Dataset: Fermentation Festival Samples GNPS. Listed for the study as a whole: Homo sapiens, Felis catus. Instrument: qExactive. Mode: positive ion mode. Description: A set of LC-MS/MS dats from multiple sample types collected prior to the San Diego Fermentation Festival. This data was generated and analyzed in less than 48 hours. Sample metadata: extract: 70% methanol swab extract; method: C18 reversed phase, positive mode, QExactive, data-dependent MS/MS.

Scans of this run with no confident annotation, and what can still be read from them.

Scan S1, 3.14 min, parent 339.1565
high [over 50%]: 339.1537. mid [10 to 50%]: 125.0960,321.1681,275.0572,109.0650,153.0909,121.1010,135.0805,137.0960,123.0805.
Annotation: Low-mass fragments fit 137.0960 C9H13O+, 135.0805 C9H11O+, 125.0960 C8H13O+, 121.1010 C9H13+, 109.0650 C7H9O+.

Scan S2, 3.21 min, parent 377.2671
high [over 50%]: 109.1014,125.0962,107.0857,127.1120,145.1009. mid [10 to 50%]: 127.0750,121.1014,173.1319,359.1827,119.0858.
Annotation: Low-mass fragments fit 145.1009 C11H13+, 127.1120 C8H15O+, 125.0962 C8H13O+, 109.1014 C8H13+, 107.0857 C8H11+.

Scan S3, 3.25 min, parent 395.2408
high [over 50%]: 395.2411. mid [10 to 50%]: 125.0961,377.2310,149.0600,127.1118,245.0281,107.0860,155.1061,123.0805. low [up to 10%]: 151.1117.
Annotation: Low-mass fragments fit 151.1117 C10H15O+, 127.1118 C8H15O+, 125.0961 C8H13O+, 123.0805 C8H11O+, 107.0860 C8H11+.
